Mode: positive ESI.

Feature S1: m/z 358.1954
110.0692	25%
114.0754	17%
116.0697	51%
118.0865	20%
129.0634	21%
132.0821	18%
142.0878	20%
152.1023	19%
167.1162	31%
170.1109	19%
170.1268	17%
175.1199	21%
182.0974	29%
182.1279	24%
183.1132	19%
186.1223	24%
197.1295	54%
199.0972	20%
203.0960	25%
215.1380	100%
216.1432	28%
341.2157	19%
Best ion formula, uncertain: C16H28N3O6+. This scan alone may not settle the call. Retention 123 s.

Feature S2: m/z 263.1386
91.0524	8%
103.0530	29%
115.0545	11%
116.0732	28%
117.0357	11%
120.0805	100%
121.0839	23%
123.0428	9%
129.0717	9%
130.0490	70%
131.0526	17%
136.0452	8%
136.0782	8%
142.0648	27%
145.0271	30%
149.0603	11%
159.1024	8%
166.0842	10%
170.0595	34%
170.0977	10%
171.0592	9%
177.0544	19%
Assigned ions: 170.0595 C11H8NO+, 130.0490 C5H8NO3+, 120.0805 C8H10N+. Best ion formula, uncertain: C14H19N2O3+. Likely class: Carboxylic acids and derivatives. Retention 132 s.

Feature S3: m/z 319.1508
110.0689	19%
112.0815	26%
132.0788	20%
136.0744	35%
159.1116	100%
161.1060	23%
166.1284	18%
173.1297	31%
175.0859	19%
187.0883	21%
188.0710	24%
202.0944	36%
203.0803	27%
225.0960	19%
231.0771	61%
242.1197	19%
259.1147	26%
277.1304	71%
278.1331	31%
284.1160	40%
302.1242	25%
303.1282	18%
Best ion formula, uncertain: C14H19N6O3+. This scan alone may not settle the call. Retention 133 s.

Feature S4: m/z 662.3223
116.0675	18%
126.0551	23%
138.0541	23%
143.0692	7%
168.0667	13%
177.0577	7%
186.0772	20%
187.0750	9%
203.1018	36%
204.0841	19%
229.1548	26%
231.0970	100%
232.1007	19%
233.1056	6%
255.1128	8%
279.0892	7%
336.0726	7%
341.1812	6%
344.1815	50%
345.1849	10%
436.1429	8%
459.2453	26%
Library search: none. No formula scored well. Mass differences fit C8H13NO5 to 459.2453. Low-mass fragments fit 126.0551 C6H8NO2+. Retention 133 s.

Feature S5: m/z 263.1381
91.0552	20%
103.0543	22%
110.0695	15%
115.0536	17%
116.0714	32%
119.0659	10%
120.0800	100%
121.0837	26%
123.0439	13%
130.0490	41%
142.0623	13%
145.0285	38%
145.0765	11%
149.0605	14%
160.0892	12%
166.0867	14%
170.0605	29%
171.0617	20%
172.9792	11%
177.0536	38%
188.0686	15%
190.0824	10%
Likely formula C14H18N2O3 ([M+H]+, ion C14H19N2O3+). Likely class: Carboxylic acids and derivatives. This scan alone may not settle the call. Retention 133 s.

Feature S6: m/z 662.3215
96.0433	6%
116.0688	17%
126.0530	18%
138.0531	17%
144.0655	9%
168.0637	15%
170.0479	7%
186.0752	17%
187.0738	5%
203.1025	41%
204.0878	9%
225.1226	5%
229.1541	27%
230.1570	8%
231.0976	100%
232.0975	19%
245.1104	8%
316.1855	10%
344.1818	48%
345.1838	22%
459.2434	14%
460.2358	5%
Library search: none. No formula scored well. Mass differences fit C8H13NO5 to 459.2434. Low-mass fragments fit 144.0655 C6H10NO3+. Retention 135 s.

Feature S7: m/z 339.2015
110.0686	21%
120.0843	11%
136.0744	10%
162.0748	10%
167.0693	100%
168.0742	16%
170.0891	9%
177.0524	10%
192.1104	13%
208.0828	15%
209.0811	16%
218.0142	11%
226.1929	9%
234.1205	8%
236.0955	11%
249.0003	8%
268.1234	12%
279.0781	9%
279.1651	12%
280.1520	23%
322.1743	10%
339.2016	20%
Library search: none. Candidate ion formulas, none certain: C16H27N4O4+ (55% of fragment height). Retention 137 s.

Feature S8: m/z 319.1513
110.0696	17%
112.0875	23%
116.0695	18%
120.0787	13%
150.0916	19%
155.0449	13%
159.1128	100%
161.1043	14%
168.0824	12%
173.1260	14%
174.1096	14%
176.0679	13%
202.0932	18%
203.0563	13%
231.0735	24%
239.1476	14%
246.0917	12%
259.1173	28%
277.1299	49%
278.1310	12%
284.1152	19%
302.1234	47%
Best ion formula, uncertain: C14H19N6O3+. This scan alone may not settle the call. Retention 140 s.

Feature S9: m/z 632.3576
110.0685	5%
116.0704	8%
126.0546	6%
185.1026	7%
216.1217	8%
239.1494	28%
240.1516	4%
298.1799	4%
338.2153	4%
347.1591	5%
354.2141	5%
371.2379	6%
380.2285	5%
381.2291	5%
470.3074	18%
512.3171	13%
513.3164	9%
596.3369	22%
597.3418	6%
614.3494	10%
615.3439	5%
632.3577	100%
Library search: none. Candidate ion formulas, none certain: C33H55NNaO7S+ (92% of fragment height). Mass differences fit 2 H2O to 596.3369, C6H10O5 to 470.3074. Low-mass fragments fit 116.0704 C5H10NO2+. Retention 149 s.

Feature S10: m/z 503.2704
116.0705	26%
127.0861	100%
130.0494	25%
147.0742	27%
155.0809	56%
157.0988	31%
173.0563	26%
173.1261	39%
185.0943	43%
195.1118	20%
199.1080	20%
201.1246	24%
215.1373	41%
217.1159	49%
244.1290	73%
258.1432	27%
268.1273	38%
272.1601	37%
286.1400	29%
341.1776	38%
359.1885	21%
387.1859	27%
Best ion formula, uncertain: C22H39N4O9+. The call may need more than this one scan. Retention 152 s.

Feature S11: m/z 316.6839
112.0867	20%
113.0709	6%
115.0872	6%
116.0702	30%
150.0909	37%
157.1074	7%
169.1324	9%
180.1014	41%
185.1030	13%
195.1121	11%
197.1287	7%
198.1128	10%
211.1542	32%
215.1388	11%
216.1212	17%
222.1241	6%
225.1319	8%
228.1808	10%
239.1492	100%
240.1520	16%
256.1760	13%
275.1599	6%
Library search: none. No formula scored well. Low-mass fragments fit 116.0702 C5H10NO2+, 115.0872 C5H11N2O+, 113.0709 C5H9N2O+. Retention 152 s.

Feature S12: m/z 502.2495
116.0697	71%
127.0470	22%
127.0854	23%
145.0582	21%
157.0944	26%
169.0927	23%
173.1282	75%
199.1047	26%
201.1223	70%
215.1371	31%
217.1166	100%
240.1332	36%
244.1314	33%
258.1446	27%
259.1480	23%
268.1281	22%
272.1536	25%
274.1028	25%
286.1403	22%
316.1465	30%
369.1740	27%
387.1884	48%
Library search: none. No formula scored well. Low-mass fragments fit 116.0697 C5H10NO2+. Retention 155 s.

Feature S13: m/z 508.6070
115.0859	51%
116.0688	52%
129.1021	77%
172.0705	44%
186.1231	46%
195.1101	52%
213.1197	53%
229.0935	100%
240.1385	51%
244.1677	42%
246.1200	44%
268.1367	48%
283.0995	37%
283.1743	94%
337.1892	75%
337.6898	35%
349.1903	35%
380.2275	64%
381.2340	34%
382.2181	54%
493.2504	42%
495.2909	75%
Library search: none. No formula scored well. Low-mass fragments fit 172.0705 C6H10N3O3+, 115.0859 C5H11N2O+. Retention 155 s.

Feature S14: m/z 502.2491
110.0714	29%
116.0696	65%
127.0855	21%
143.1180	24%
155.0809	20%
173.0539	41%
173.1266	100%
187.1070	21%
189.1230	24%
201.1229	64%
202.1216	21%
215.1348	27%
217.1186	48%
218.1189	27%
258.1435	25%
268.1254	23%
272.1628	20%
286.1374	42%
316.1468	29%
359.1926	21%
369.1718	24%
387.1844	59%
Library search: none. No formula scored well. Low-mass fragments fit 143.1180 C7H15N2O+, 116.0696 C5H10NO2+. Retention 156 s.

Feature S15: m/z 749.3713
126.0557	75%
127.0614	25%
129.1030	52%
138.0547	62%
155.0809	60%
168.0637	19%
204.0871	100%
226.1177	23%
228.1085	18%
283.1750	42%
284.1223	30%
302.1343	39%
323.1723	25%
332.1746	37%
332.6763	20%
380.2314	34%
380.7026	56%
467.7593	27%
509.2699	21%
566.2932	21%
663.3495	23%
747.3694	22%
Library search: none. No formula scored well. Low-mass fragments fit 129.1030 C6H13N2O+, 126.0557 C6H8NO2+. Retention 159 s.

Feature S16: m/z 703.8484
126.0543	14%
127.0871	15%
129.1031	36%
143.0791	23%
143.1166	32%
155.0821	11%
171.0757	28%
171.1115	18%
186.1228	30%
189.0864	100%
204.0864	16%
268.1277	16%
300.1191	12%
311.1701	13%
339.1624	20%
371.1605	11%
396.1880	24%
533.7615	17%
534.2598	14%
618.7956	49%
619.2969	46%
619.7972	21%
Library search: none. No formula scored well. Low-mass fragments fit 171.0757 C7H11N2O3+, 127.0871 C6H11N2O+. Retention 161 s.

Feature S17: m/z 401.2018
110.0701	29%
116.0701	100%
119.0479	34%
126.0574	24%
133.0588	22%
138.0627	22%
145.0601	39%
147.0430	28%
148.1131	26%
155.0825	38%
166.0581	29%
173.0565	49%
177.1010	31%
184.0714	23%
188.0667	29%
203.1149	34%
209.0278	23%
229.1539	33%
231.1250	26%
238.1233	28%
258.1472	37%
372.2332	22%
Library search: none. No formula scored well. Low-mass fragments fit 145.0601 C5H9N2O3+, 116.0701 C5H10NO2+. Retention 162 s.

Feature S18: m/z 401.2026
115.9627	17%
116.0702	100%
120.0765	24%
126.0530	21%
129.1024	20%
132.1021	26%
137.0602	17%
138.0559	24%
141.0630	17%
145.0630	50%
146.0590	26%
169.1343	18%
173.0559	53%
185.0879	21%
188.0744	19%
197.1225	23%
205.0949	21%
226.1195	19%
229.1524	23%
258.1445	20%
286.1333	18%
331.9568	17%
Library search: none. No formula scored well. Low-mass fragments fit 169.1343 C9H17N2O+, 132.1021 C6H14NO2+, 129.1024 C6H13N2O+, 116.0702 C5H10NO2+. Retention 163 s.

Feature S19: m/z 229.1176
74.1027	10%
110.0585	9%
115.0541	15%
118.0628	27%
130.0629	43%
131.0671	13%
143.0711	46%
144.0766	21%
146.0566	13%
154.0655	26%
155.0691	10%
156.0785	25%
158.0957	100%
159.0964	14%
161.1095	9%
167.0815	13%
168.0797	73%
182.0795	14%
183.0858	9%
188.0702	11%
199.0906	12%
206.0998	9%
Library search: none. No formula scored well. Retention 163 s.

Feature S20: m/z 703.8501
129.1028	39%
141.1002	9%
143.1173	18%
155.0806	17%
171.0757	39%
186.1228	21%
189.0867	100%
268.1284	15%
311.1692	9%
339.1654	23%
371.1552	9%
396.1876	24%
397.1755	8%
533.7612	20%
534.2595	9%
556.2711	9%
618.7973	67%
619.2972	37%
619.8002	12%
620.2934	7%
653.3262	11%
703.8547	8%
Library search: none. No formula scored well. Low-mass fragments fit 171.0757 C7H11N2O3+, 129.1028 C6H13N2O+. Retention 166 s.

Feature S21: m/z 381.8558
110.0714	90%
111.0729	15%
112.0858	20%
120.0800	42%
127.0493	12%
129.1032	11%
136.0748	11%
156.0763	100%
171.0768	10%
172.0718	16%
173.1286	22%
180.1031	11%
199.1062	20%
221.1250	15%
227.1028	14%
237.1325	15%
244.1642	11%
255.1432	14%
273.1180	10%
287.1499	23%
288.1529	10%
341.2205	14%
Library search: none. No formula scored well. Low-mass fragments fit 127.0493 C5H7N2O2+, 120.0800 C8H10N+. Possible markers: 120.0800 (phenylalanine immonium). Retention 166 s.

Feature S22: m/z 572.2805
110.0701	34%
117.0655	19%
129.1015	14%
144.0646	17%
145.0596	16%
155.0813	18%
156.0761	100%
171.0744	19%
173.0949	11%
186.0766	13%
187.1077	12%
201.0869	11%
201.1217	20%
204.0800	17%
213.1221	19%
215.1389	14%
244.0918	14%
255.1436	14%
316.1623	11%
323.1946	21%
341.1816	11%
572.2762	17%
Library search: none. No formula scored well. Low-mass fragments fit 145.0596 C5H9N2O3+, 144.0646 C6H10NO3+. Retention 166 s.

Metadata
The study covers: Homo sapiens, Rattus norvegicus
Acquired on: maXis
Preparation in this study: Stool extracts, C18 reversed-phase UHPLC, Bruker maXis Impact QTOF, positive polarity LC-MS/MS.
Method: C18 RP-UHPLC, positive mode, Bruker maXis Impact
Material: stool
Title: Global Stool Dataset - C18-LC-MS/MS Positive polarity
